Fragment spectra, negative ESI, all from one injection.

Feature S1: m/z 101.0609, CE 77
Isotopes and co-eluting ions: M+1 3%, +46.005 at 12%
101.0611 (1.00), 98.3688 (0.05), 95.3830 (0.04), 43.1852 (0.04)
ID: Ion formula probably C5H9O2-. This scan alone may not settle the call. tR 1183 s.

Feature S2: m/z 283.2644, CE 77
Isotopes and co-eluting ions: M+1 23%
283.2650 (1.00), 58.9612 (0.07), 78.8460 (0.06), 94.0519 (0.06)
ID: The ion is C18H35O2-. This scan alone may not settle the call. tR 1184 s.

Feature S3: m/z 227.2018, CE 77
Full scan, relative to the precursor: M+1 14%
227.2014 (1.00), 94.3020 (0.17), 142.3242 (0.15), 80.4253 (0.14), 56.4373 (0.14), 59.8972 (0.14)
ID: The ion is C14H27O2-. This scan alone may not settle the call. tR 1185 s.

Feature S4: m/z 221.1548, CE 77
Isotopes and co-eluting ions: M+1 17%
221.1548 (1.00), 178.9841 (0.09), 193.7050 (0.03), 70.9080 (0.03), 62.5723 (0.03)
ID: Ion formula probably C14H21O2-. This scan alone may not settle the call. tR 1185 s.

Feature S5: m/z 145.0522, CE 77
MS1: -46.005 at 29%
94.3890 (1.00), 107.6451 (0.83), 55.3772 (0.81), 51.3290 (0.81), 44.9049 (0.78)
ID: The ion is C7H5N4-. This scan alone may not settle the call. Much of the strong signal is not assigned to this ion. tR 1182 s.

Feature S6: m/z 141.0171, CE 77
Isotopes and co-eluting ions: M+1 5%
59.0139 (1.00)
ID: Ion formula probably C4H6NaO4-. Another ion of the same compound would help confirm this. tR 1183 s.

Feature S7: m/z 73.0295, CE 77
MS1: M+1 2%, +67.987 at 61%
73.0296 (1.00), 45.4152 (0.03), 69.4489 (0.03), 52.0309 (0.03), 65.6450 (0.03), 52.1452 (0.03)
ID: The ion is C3H5O2-. This scan alone may not settle the call. tR 1182 s.

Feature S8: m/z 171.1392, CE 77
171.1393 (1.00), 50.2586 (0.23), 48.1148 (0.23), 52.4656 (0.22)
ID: The ion is C10H19O2-. This scan alone may not settle the call. The spectrum may be mixed. tR 1185 s.

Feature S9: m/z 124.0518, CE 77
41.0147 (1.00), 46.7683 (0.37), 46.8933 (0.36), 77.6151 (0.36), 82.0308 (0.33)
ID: Ion C5H6N3O-, likely [M-H]- of C5H7N3O; structure open. The spectrum may be mixed. tR 1186 s.

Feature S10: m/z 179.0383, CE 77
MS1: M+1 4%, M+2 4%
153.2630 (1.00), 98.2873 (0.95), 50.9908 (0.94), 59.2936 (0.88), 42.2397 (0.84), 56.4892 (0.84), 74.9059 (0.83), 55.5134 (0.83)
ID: The ion is C6H11O4S-. This scan alone may not settle the call. Much of the strong signal is not assigned to this ion. tR 1186 s.

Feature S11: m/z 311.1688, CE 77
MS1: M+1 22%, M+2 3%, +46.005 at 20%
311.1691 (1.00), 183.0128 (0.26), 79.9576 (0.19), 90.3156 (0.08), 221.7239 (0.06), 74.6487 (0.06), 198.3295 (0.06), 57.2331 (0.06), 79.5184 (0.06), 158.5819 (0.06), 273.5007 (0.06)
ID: The ion is C17H27O3S-. This scan alone may not settle the call. tR 1187 s.

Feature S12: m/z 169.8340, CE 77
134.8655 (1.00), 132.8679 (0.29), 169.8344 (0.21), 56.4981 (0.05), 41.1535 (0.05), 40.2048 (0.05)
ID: Reads as inorganic or metal-containing ion. This scan alone may not settle the call. tR 1184 s.

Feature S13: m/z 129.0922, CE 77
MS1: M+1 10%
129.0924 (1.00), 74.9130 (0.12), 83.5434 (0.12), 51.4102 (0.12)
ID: Ion formula probably C7H13O2-. This scan alone may not settle the call. tR 1185 s.

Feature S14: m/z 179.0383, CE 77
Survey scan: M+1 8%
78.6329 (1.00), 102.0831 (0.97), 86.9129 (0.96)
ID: The ion is C6H11O4S-. This scan alone may not settle the call. Much of the strong signal is not assigned to this ion. tR 1182 s.

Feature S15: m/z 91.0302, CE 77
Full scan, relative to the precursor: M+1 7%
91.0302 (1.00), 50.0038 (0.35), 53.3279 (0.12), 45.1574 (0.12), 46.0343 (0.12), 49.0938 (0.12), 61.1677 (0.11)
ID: The ion is C5H3N2-. This scan alone may not settle the call. tR 1187 s.

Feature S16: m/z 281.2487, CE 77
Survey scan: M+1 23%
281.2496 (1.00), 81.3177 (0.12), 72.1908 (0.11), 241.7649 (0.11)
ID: The ion is C18H33O2-. This scan alone may not settle the call. tR 1182 s.

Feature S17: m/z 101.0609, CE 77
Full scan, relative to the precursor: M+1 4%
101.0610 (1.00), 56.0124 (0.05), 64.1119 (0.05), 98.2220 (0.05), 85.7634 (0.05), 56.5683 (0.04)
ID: The ion is C5H9O2-. This scan alone may not settle the call. tR 1187 s.

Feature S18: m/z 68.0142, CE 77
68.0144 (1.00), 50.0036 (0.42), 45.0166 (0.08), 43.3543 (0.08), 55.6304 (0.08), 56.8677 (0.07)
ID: Ion C3H2NO-, likely [M-H]- of C3H3NO; structure open. tR 1185 s.

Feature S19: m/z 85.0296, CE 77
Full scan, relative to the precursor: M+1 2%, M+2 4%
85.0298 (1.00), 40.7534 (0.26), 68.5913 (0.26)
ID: Ion formula probably C4H5O2-. This scan alone may not settle the call. tR 1182 s.

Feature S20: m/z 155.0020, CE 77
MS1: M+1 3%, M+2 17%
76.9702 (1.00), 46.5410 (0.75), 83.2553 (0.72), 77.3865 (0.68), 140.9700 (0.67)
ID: Ion formula probably C3H7O5S-. This scan alone may not settle the call. tR 1183 s.

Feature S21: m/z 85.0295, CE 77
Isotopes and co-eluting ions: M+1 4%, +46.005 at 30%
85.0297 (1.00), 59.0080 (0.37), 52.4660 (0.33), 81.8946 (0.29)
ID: The ion is C4H5O2-. This scan alone may not settle the call. tR 1185 s.

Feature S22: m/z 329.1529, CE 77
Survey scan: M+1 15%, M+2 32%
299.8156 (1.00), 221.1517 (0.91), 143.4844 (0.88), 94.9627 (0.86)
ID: Ion formula probably C17H26ClO4-. This scan alone may not settle the call. Much of the strong signal is not assigned to this ion. tR 1184 s.

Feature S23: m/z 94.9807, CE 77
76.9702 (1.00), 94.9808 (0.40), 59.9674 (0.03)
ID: The ion is CH3O3S-. This scan alone may not settle the call. tR 1183 s.
Ranked candidates for CH4O3S [M-H]-: C=S(=O)(O)O 0.05; Methanesulfonic acid, CS(=O)(=O)O 0.05; not listed 0.90

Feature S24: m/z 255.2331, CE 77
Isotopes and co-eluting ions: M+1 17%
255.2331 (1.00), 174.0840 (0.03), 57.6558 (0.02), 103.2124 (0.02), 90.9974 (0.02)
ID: Ion formula probably C16H31O2-. This scan alone may not settle the call. tR 1183 s.

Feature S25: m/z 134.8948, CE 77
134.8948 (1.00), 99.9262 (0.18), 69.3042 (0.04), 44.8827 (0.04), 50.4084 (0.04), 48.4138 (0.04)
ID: Reads as inorganic or metal-containing ion. This scan alone may not settle the call. tR 1184 s.

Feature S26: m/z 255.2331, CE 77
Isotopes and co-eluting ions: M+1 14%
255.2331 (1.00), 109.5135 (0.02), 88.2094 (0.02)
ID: Ion formula probably C16H31O2-. This scan alone may not settle the call. tR 1187 s.

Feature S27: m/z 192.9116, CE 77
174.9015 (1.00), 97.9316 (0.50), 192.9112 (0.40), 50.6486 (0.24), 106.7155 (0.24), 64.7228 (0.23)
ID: Reads as inorganic or metal-containing ion. This scan alone may not settle the call. tR 1183 s.

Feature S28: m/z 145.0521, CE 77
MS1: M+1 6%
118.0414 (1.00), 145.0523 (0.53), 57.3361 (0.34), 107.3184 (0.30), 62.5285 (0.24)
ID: Ion C7H5N4-, likely [M-H]- of C7H6N4; structure open. This scan alone may not settle the call. tR 1185 s.
Ranked candidates for C7H6N4 [M-H]-: 3-(1H-imidazol-2-yl)pyrrol-2-imine, N=C1N=CC=C1c1ncc[nH]1 0.25; 2-(1H-pyrazol-5-yl)pyrazine, c1cnc(-c2ccn[nH]2)cn1 0.07; not listed 0.68

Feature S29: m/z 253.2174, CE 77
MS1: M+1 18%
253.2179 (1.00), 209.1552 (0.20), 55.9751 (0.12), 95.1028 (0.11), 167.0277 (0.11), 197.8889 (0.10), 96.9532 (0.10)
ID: Tentatively the lipid FA 16:1 (C16H30O2, [M-H]-). tR 1185 s.

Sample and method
Organism or sample type: Escherichia coli
Instrument: Thermo Orbitrap Exploris 240
Preparation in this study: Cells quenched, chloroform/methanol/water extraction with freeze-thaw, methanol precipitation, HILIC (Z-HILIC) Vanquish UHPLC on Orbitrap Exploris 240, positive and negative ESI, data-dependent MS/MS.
Run details: dose: 4x MIC; material: bacterial cell pellet; strain: clinical isolate; time: 0 h
Data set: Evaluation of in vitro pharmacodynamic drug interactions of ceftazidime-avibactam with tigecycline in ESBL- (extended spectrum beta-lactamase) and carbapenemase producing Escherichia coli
